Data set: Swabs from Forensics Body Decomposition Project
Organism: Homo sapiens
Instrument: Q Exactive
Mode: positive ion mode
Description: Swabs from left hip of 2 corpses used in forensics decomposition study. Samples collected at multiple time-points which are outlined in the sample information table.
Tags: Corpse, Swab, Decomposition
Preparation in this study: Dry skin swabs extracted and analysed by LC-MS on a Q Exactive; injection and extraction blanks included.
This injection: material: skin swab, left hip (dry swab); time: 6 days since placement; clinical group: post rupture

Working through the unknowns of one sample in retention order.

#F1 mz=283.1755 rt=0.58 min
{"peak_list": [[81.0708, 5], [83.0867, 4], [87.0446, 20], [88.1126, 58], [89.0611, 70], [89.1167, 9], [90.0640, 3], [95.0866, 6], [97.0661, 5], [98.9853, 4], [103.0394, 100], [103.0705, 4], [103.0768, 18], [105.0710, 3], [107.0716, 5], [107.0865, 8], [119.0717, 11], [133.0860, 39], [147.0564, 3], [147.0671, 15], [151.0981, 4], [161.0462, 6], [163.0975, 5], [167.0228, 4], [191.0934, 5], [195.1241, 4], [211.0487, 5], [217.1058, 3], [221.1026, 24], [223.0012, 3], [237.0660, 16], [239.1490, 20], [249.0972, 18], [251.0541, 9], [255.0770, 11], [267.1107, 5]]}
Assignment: Tentatively Hexaethylene glycol, OCCOCCOCCOCCOCCOCCO (C12H26O7, [M+H]+). Class: Organooxygen compounds. (p = 0.69).
Peak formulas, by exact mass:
  239.1490 = C10H23O6+ (loss of C2H4O)
  221.1026 = C9H17O6+ (loss of C3H10O)
  163.0975 = C7H15O4+
  119.0717 = C5H11O3+
  107.0865 = C8H11+
  107.0716 = C4H11O3+
  103.0768 = C5H11O2+
  103.0394 = C4H7O3+
  97.0661 = C6H9O+
  95.0866 = C7H11+
  89.0611 = C4H9O2+
  87.0446 = C4H7O2+
  81.0708 = C6H9+
Structure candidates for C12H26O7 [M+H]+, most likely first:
  Hexaethylene glycol, OCCOCCOCCOCCOCCOCCO (69%)
  not listed (31%)

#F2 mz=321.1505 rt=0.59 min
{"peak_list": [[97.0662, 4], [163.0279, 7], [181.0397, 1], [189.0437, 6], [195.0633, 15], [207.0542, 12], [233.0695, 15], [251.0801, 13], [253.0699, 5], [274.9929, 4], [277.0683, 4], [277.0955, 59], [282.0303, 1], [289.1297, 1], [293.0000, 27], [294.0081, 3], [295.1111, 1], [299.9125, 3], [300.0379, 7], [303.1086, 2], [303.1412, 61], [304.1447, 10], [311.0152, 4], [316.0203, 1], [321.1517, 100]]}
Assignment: Precursor loses H2O to 303.1412. Fragments with one fitting formula: 97.0662 C6H9O+.

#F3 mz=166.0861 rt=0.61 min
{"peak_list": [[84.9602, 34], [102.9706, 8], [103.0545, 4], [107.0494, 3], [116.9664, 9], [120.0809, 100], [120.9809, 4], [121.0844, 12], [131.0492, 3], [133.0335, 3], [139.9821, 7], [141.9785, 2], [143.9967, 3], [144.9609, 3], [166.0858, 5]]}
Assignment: [M+H]+ of C9H11NO2, probably Phenylalanine, NC(Cc1ccccc1)C(=O)O. A better scan would help confirm this. (p = 0.83).
Peak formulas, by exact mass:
  166.0858 = C9H12NO2+ precursor
  120.0809 = C8H10N+ phenylalanine immonium
Structure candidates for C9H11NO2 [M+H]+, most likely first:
  Phenylalanine, NC(Cc1ccccc1)C(=O)O (83%)
  not listed (17%)

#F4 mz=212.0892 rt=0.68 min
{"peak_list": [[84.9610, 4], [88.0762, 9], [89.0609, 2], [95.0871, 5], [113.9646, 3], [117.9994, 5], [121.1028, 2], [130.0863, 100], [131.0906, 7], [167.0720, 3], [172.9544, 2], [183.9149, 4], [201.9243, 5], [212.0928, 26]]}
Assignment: Likely formula C8H15NO4 ([M+Na]+, ion C8H15NNaO4+). Class: Carboxylic acids and derivatives. (p = 0.90).
Peak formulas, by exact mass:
  130.0863 = C6H12NO2+ (loss of C2H3NaO2)
  95.0871 = C7H11+
  88.0762 = C4H10NO+
Structure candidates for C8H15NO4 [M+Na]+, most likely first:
  CC(=O)OCCN(CCO)C(C)=O (in silico) (20%)
  2-(2-acetyloxyethylamino)ethyl acetate, CC(=O)OCCNCCOC(C)=O (4%)
  not listed (76%)

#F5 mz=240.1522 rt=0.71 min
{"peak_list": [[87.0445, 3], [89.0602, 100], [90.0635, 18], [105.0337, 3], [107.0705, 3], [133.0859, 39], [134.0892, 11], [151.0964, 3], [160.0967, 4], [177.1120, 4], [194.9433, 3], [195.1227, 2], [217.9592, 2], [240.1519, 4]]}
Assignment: [M+H]+ of C10H22O6, probably pentaethylene glycol, OCCOCCOCCOCCOCCO. The selected precursor is its M+1 isotope peak. (p = 0.83)

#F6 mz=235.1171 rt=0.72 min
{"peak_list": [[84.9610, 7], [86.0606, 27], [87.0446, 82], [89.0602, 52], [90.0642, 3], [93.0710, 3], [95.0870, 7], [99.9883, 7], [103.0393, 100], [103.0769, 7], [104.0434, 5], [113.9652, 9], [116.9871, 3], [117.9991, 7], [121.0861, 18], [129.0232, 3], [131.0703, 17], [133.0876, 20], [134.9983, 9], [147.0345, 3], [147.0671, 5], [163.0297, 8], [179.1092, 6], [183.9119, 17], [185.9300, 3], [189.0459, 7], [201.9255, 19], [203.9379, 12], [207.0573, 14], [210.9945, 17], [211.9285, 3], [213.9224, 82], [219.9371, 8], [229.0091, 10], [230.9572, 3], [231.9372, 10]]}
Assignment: Likely formula C10H18O6 ([M+H]+, ion C10H19O6+). (p = 0.77).
Peak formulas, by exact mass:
  131.0703 = C6H11O3+
  121.0861 = C5H13O3+
  103.0769 = C5H11O2+
  103.0393 = C4H7O3+
  95.0870 = C7H11+
  89.0602 = C4H9O2+
  87.0446 = C4H7O2+

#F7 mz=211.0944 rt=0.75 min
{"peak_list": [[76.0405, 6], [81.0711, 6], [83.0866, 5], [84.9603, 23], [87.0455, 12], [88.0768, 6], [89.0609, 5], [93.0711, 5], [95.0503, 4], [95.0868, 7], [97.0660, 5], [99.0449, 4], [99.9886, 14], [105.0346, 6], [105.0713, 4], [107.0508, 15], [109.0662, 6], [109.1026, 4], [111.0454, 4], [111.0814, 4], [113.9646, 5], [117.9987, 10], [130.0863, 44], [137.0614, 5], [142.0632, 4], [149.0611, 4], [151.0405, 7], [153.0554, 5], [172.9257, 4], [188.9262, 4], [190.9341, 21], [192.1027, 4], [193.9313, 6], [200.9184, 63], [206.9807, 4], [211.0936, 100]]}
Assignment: Tentative composition C9H16NaO4+. This spectrum alone may not be enough to confirm it. Much of the strong signal is not assigned to this ion.

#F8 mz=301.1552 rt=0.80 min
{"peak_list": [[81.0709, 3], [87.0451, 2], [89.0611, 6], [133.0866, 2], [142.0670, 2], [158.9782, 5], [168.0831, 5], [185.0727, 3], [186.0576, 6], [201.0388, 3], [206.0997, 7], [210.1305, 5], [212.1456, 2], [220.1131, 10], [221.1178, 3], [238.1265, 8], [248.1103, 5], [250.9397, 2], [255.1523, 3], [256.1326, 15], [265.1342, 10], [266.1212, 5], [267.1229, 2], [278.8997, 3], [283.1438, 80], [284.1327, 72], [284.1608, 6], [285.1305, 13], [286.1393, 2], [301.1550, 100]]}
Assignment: Likely formula C17H20N2O3 ([M+H]+, ion C17H21N2O3+). (p = 0.86).
Peak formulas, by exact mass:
  301.1550 = C17H21N2O3+ precursor
  283.1438 = C17H19N2O2+ (loss of H2O)
  265.1342 = C17H17N2O+ (loss of 2 H2O)
  256.1326 = C16H18NO2+ (loss of CH3NO)
  220.1131 = C16H14N+ (loss of CH7NO3)

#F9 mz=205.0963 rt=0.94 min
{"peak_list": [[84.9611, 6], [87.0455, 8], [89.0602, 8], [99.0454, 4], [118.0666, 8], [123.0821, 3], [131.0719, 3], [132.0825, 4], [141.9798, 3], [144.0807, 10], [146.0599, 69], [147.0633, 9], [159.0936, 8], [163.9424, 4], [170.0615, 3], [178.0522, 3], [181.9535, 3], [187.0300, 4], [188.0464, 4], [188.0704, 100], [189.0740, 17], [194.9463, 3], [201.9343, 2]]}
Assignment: [M+H]+ of C11H12N2O2, probably Tryptophan, NC(Cc1c[nH]c2ccccc12)C(=O)O. Class: Indoles and derivatives. (p = 0.82).
Peak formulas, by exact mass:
  188.0704 = C11H10NO2+ (loss of NH3)
  146.0599 = C9H8NO+ (loss of C2H5NO)
  144.0807 = C10H10N+ (loss of CH3NO2)
  118.0666 = C8H8N+ from *c1c[nH]c2ccccc12
  99.0454 = C5H7O2+
  87.0455 = C4H7O2+
Structure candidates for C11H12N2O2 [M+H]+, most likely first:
  Tryptophan, NC(Cc1c[nH]c2ccccc12)C(=O)O (82%)
  not listed (18%)

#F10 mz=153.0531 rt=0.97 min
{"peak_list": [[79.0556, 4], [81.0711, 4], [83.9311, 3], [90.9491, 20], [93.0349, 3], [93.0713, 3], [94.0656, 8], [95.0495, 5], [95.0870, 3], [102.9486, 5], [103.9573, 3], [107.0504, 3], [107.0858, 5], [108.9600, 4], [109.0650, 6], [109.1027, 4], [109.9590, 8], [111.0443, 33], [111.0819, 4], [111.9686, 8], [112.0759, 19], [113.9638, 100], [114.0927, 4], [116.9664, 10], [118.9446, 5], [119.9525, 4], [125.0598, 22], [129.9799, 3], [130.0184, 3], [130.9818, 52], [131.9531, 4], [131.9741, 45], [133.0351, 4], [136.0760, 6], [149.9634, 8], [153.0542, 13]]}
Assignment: Ion formula C8H9O3+; adduct and structure open. Much of the strong signal is not assigned to this ion.

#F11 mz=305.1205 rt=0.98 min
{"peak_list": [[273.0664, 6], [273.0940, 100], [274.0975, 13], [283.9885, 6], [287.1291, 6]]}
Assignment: Likely formula C11H22O8 ([M+Na]+, ion C11H22NaO8+). (p = 0.83).
Peak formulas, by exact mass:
  273.0940 = C10H18NaO7+ (loss of CH4O)

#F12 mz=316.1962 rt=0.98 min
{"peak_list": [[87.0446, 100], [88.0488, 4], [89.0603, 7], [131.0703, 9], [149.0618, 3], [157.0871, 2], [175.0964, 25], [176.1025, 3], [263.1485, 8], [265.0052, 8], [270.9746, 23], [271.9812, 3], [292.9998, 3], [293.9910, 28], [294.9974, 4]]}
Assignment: Fragments with one fitting formula: 89.0603 C4H9O2+, 87.0446 C4H7O2+.

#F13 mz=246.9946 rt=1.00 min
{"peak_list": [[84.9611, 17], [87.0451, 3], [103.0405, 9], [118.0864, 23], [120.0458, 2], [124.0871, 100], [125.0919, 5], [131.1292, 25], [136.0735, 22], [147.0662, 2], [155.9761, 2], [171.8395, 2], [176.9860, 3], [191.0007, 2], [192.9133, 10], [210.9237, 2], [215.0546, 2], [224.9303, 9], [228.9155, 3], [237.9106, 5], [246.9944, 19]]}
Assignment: No confident match or formula.

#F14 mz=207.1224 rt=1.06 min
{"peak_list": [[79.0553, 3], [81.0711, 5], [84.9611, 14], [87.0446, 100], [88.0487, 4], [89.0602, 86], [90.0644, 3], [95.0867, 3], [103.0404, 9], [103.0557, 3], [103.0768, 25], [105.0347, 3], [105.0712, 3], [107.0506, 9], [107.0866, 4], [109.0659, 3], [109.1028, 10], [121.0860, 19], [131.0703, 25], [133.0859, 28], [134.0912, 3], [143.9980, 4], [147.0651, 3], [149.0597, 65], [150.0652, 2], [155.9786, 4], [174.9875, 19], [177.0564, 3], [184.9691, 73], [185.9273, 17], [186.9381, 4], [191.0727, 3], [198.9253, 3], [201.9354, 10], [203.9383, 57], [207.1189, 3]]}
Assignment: Likely formula C9H18O5 ([M+H]+, ion C9H19O5+). (p = 0.82).
Peak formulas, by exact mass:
  131.0703 = C6H11O3+ (loss of C3H8O2)
  121.0860 = C5H13O3+ (loss of C4H6O2)
  107.0866 = C8H11+
  107.0506 = C7H7O+
  103.0768 = C5H11O2+
  103.0404 = C4H7O3+
  89.0602 = C4H9O2+
  87.0446 = C4H7O2+
  81.0711 = C6H9+

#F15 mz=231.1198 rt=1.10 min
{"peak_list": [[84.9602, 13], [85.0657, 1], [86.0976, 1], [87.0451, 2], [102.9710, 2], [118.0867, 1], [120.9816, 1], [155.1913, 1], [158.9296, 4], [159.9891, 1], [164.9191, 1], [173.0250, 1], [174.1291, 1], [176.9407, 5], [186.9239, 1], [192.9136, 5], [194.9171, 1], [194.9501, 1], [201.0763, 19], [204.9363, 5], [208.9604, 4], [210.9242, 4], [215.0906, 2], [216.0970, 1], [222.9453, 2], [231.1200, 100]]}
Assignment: Unknown.

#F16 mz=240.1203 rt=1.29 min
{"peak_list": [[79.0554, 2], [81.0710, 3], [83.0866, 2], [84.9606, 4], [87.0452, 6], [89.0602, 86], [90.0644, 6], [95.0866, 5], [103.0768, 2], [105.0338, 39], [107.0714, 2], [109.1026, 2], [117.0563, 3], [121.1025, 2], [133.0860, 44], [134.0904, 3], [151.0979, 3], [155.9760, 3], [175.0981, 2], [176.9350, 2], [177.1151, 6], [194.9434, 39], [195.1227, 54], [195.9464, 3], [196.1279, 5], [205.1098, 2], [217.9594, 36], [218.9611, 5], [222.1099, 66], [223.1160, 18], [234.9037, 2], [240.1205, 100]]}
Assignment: Likely formula C10H19NO4 ([M+Na]+, ion C10H19NNaO4+). Class: Carboxylic acids and derivatives. Another ion of the same compound would help confirm this. (p = 0.88).
Peak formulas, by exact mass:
  240.1205 = C10H19NNaO4+ precursor
  222.1099 = C10H17NNaO3+ (loss of H2O)
  105.0338 = C7H5O+
  95.0866 = C7H11+
  89.0602 = C4H9O2+
  87.0452 = C4H7O2+
